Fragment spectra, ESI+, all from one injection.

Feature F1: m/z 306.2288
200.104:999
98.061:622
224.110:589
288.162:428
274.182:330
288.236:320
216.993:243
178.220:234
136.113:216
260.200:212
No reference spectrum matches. Formula: undetermined. Fragments with one fitting formula: 98.061 C5H8NO+. Retention time: 3.1 min.

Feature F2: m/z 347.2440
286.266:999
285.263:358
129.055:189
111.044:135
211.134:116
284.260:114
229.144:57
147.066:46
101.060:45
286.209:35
Ion C18H35O6+, likely [M+H]+ of C18H34O6; structure open. Some main peaks are unassigned, so the spectrum may be mixed. Retention time: 3.1 min.

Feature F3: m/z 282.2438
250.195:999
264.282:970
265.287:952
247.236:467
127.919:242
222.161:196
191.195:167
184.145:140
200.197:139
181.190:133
Composition C17H32NO2+; not identified further. Some main peaks are unassigned, so the spectrum may be mixed. Retention time: 3.2 min.

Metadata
Organism: Homo sapiens
Mass spectrometer: LTQ Orbitrap Velos
Preparation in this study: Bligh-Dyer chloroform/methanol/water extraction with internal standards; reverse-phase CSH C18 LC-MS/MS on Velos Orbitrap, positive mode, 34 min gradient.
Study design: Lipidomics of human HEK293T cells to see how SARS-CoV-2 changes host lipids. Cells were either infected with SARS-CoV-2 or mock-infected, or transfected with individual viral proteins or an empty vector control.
Treatment: SARS-CoV-2 infection (USA-WA1/2020)
Material: cells
Time: 24 h
Strain: HEK293T-ACE2
Project: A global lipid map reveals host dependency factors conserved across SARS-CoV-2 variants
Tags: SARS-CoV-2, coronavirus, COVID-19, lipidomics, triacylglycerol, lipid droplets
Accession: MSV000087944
